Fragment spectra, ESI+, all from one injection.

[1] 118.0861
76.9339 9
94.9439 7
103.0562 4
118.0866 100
Tentative composition C5H12NO2+. This scan alone may not settle the call. It comes off at 689 s.

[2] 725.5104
123.1192 8
148.9988 19 C4H6O4P+
263.2398 13
337.2737 11 C21H37O3+
597.4785 15
599.5044 100 C39H67O4+
600.5070 32
601.5176 11 C39H69O4+
722.4733 21
723.4800 12
[M+H]+ of C41H73O8P; a weak lead is CCCCCC=CCC=CCCCCCCCC(=O)OCC(COP(=O)(O)OCC)OC(=O)CCCCCCCC=CCC=CCCCCC or something close to it. Likely class: Glycerophospholipids. It comes off at 715 s.
Ranked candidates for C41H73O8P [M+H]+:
- CCCCCC=CCC=CCCCCCCCC(=O)OCC(COP(=O)(O)OCC)OC(=O)CCCCCCCC=CCC=CCCCCC 0.55
- CCC=CCC=CCC=CCCCCCCCCCC(=O)OC(COC(=O)CCCCCCCC=CCCCCCC)COP(=O)(O)OCC 0.15
- not listed 0.30

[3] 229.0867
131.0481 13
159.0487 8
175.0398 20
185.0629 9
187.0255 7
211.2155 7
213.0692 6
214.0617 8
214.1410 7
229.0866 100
Tentative composition C14H13O3+. It comes off at 653 s.

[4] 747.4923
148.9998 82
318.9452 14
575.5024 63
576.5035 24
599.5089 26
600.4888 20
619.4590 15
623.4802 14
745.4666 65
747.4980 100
[M+Na]+ of C41H73O8P; a weak lead is CCCCCC=CCC=CCCCCCCCC(=O)OCC(COP(=O)(O)OCC)OC(=O)CCCCCCCC=CCC=CCCCCC or something close to it. Likely class: Glycerophospholipids. This ion alone may not settle the call. It comes off at 713 s.

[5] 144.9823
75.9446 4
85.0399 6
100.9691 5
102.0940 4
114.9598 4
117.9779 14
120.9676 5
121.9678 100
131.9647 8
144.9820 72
Tentative composition C5H2N2NaS+. This scan alone may not settle the call. Some main peaks are unassigned, so the spectrum may be mixed. It comes off at 724 s.

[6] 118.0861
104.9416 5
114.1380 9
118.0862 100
Tentative composition C5H12NO2+. This scan alone may not settle the call. It comes off at 653 s.

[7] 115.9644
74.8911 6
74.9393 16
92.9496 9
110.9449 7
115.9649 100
Likely inorganic or metal-containing ion. This scan alone may not settle the call. It comes off at 653 s.

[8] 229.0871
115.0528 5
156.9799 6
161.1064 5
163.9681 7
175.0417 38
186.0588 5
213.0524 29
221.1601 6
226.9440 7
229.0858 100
The ion is C14H13O3+. This scan alone may not settle the call. It comes off at 686 s.

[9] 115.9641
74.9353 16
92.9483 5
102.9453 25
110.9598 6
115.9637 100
Likely inorganic or metal-containing ion. This scan alone may not settle the call. It comes off at 692 s.

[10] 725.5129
550.4820 9
597.4150 8
597.4839 34
598.4905 18
599.5049 100 C39H67O4+
600.5003 27
601.5139 8
603.5267 7
722.4796 16
723.4760 17
Tentative composition C41H74O8P+. It comes off at 719 s.
Ranked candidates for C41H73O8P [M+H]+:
- CCC=CCC=CCC=CCCCCCCCCCC(=O)OC(COC(=O)CCCCCCCC=CCCCCCC)COP(=O)(O)OCC 0.17
- CCCCCC=CCC=CCCCCCCCC(=O)OCC(COP(=O)(O)OCC)OC(=O)CCCCCCCC=CCC=CCCCCC 0.10
- CCC=CCC=CCC=CCCCCCC(=O)OC(COC(=O)CCCCCCCCCC=CCCCCCCCC)COP(=O)(O)OCC 0.06
- CCCCC=CCCCCCCCC(=O)OCC(COP(=O)(O)OCC)OC(=O)CCCCCCCCC=CCC=CCC=CCCCCC 0.06
- CCCCC=CCC=CCCCCCCCC(=O)OCC(COP(=O)(O)OCC)OC(=O)CCCCCCCC=CCC=CCCCCCC 0.04
- not listed 0.57

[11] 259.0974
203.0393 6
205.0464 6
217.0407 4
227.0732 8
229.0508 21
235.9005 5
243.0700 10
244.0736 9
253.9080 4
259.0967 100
Likely formula C15H14O4 ([M+H]+, ion C15H15O4+). It comes off at 695 s.

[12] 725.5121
148.9968 21
263.2388 9 C18H31O+
597.4874 40
598.4935 25
599.5053 100 C39H67O4+
600.5142 34
601.5240 11 C39H69O4+
722.4794 26
723.4937 24
725.5113 9 precursor
Likely formula C41H73O8P ([M+H]+, ion C41H74O8P+). It comes off at 729 s.
Ranked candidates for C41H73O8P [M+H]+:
- CCCCCC=CCC=CCCCCCCCC(=O)OCC(COP(=O)(O)OCC)OC(=O)CCCCCCCC=CCC=CCCCCC 0.30
- CCC=CCC=CCC=CCCCCCCCCCC(=O)OC(COC(=O)CCCCCCCC=CCCCCCC)COP(=O)(O)OCC 0.07
- CCCCC=CCC=CCCCCCCCC(=O)OCC(COP(=O)(O)OCC)OC(=O)CCCCCCCC=CCC=CCCCCCC 0.03
- not listed 0.60

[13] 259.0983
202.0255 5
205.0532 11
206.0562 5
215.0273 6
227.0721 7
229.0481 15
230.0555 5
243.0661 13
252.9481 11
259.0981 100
The ion is C15H15O4+. This scan alone may not settle the call. It comes off at 654 s.

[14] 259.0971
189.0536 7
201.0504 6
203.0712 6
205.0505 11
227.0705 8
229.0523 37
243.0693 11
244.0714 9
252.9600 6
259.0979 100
The ion is C15H15O4+. It comes off at 695 s.

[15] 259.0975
173.0626 7
185.0588 6 C12H9O2+ (loss of C3H6O2)
189.0619 4
205.0477 14 C11H9O4+ (loss of C4H6)
217.0483 10 C12H9O4+ (loss of C3H6)
217.0872 6 C13H13O3+ (loss of C2H2O)
227.0714 8 C14H11O3+ (loss of CH4O)
229.0506 18 C13H9O4+ (loss of C2H6)
230.0520 5
259.0971 100 precursor
Tentative composition C15H15O4+. It comes off at 700 s.

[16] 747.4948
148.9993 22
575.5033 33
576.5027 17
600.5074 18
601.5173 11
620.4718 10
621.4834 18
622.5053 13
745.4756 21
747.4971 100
Tentative composition C41H73NaO8P+. This scan alone may not settle the call. It comes off at 724 s.
Ranked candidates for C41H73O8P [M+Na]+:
- CCCCCC=CCC=CCC=CCC=CCCCC(=O)OC(COC(=O)CCCCCCCCCCCCCCC)COP(=O)(O)OCC 0.24
- CCC=CCC=CCC=CCC=CCCC(=O)OC(COC(=O)CCCCCCCCCCCCCCCCCCC)COP(=O)(O)OCC 0.04
- not listed 0.72

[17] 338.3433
83.0865 4 C6H11+
97.1014 5 C7H13+
100.0754 5 C5H10NO+
128.1040 3
149.1359 5
268.2711 2
303.3048 5 C22H39+ (loss of H2O + NH3)
321.3163 15 C22H41O+ (loss of NH3)
322.3199 5
338.3410 100 precursor
Probably FA 22:1 amide, C22H43NO, as [M+H]+. It comes off at 681 s.

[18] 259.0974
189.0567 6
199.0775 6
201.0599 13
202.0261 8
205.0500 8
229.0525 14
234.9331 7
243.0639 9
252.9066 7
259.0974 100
Tentative composition C15H15O4+. It comes off at 662 s.

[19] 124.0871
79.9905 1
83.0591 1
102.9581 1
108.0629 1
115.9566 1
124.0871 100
The ion is C6H10N3+. This scan alone may not settle the call. It comes off at 725 s.

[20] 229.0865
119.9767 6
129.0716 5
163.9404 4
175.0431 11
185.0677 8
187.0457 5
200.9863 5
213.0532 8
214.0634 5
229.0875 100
The ion is C14H13O3+. This scan alone may not settle the call. It comes off at 717 s.

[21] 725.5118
148.9980 15
337.2744 15 C21H37O3+
596.4718 11
597.4896 40
598.4998 25
599.5027 100 C39H67O4+
600.5103 41
721.4728 10
722.4828 23
723.4938 33
Likely formula C41H73O8P ([M+H]+, ion C41H74O8P+). Likely class: Glycerophospholipids. It comes off at 728 s.
Ranked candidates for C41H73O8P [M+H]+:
- CCCCCC=CCC=CCCCCCCCC(=O)OCC(COP(=O)(O)OCC)OC(=O)CCCCCCCC=CCC=CCCCCC 0.13
- CCC=CCC=CCC=CCCCCCCCCCC(=O)OC(COC(=O)CCCCCCCC=CCCCCCC)COP(=O)(O)OCC 0.13
- CCCCC=CCCCCCCCC(=O)OCC(COP(=O)(O)OCC)OC(=O)CCCCCCCCC=CCC=CCC=CCCCCC 0.06
- CCC=CCC=CCC=CCCCCCCCC(=O)OC(COC(=O)CCCCCCCC=CCCCCCCCC)COP(=O)(O)OCC 0.06
- CCCC=CCC=CCCCCCCCC(=O)OCC(COP(=O)(O)OCC)OC(=O)CCCCCCCCCC=CCC=CCCCCC 0.05
- not listed 0.57

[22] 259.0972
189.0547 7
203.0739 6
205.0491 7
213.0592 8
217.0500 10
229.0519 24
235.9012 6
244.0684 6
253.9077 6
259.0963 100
Tentative composition C15H15O4+. It comes off at 731 s.

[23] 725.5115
148.9984 17 C4H6O4P+
183.0431 8
596.4672 8
597.4940 34
598.4968 17
599.5020 100 C39H67O4+
600.5011 26
601.5260 12
722.4741 23
723.5005 11
Likely formula C41H73O8P ([M+H]+, ion C41H74O8P+). Likely class: Glycerophospholipids. It comes off at 725 s.
Ranked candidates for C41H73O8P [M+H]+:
- CCCCCC=CCC=CCCCCCCCC(=O)OCC(COP(=O)(O)OCC)OC(=O)CCCCCCCC=CCC=CCCCCC 0.13
- CCC=CCC=CCC=CCCCCCCCCCC(=O)OC(COC(=O)CCCCCCCC=CCCCCCC)COP(=O)(O)OCC 0.12
- CCCC=CCC=CCCCCCCCC(=O)OCC(COP(=O)(O)OCC)OC(=O)CCCCCCCCCC=CCC=CCCCCC 0.06
- CCCCC=CCC=CCCCCCCCC(=O)OCC(COP(=O)(O)OCC)OC(=O)CCCCCCCC=CCC=CCCCCCC 0.05
- CCCCC=CCCCCCCCC(=O)OCC(COP(=O)(O)OCC)OC(=O)CCCCCCCCC=CCC=CCC=CCCCCC 0.05
- not listed 0.59

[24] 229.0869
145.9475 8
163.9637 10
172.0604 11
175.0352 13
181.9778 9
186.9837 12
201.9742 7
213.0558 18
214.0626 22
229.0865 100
Tentative composition C14H13O3+. It comes off at 685 s.

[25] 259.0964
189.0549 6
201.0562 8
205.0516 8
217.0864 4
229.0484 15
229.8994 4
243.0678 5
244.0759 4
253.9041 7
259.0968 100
The ion is C15H15O4+. It comes off at 698 s.

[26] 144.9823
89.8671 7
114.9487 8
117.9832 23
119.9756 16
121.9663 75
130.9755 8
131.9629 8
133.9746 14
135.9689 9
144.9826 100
Likely inorganic or metal-containing ion. It comes off at 725 s.

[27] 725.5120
148.9991 17 C4H6O4P+
183.0466 10
596.4691 9
597.4985 15 C36H70O4P+
598.4919 13
599.5068 100 C39H67O4+
600.5076 40
601.5238 12 C39H69O4+
722.4776 19
723.4915 18
Likely formula C41H73O8P ([M+H]+, ion C41H74O8P+). Likely class: Glycerophospholipids. It comes off at 732 s.
Ranked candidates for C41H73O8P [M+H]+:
- CCC=CCC=CCC=CCCCCCCCCCC(=O)OC(COC(=O)CCCCCCCC=CCCCCCC)COP(=O)(O)OCC 0.13
- CCCCCC=CCC=CCCCCCCCC(=O)OCC(COP(=O)(O)OCC)OC(=O)CCCCCCCC=CCC=CCCCCC 0.11
- CCC=CCC=CCC=CCCCCCC(=O)OC(COC(=O)CCCCCCCCCC=CCCCCCCCC)COP(=O)(O)OCC 0.05
- CCCC=CCC=CCCCCCCCC(=O)OCC(COP(=O)(O)OCC)OC(=O)CCCCCCCCCC=CCC=CCCCCC 0.05
- CCCCC=CCC=CCCCCCCCC(=O)OCC(COP(=O)(O)OCC)OC(=O)CCCCCCCC=CCC=CCCCCCC 0.05
- not listed 0.61

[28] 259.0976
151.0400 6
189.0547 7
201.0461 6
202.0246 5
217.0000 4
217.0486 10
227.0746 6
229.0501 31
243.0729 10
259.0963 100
Tentative composition C15H15O4+. It comes off at 725 s.

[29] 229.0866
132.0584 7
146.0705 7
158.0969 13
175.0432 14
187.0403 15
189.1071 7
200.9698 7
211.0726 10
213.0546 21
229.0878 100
Likely formula C14H12O3 ([M+H]+, ion C14H13O3+). It comes off at 718 s.

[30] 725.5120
337.2704 11 C21H37O3+
445.2759 9
597.4984 36 C36H70O4P+
598.5063 12
599.5070 100 C39H67O4+
600.5035 32
601.5190 13 C39H69O4+
722.4700 11
723.4960 27
725.5209 9
Likely formula C41H73O8P ([M+H]+, ion C41H74O8P+). It comes off at 698 s.
Ranked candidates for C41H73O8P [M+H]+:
- CCCCCC=CCC=CCCCCCCCC(=O)OCC(COP(=O)(O)OCC)OC(=O)CCCCCCCC=CCC=CCCCCC 0.25
- CCCC=CCC=CCCCCCCCC(=O)OCC(COP(=O)(O)OCC)OC(=O)CCCCCCCCCC=CCC=CCCCCC 0.19
- CCCCC=CCC=CCCCCCCCC(=O)OCC(COP(=O)(O)OCC)OC(=O)CCCCCCCC=CCC=CCCCCCC 0.08
- not listed 0.48

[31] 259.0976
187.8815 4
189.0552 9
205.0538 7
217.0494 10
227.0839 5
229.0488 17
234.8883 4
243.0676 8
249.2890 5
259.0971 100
Tentative composition C15H15O4+. It comes off at 702 s.

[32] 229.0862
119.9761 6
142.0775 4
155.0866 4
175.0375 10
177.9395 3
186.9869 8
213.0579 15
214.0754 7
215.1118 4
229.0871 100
Tentative composition C14H13O3+. It comes off at 721 s.

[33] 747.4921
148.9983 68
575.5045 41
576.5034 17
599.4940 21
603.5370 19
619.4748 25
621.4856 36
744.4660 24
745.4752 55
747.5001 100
Likely formula C41H73O8P ([M+Na]+, ion C41H73NaO8P+). It comes off at 729 s.
Ranked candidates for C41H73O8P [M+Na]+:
- CCCCCC=CCC=CCC=CCC=CCCCC(=O)OC(COC(=O)CCCCCCCCCCCCCCC)COP(=O)(O)OCC 0.38
- CCC=CCC=CCC=CCC=CCCC(=O)OC(COC(=O)CCCCCCCCCCCCCCCCCCC)COP(=O)(O)OCC 0.06
- CCCCC=CCCCCCCCC(=O)OCC(COP(=O)(O)OCC)OC(=O)CCCCCCCCC=CCC=CCC=CCCCCC 0.04
- not listed 0.52

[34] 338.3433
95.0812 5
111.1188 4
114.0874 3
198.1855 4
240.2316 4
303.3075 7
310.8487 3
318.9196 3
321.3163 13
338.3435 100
Tentative composition C22H44NO+. It comes off at 680 s.

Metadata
Organism: Citrus sinensis
Instrument: maXis 4G
Study design: Citrus trees in groves affected by huanglongbing (HLB, citrus greening) were sampled for leaves, roots and budwood, and extracted with ethanol for untargeted metabolomics. The design compares tissues and disease ratings across rootstocks, scions and groves.
Preparation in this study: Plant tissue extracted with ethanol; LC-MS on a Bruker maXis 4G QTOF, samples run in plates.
Health: Survivor
Hlb disease rating: 1.5
Strain: Hamlin
Material: Roots
Genotype: rootstock: Swingle
Project: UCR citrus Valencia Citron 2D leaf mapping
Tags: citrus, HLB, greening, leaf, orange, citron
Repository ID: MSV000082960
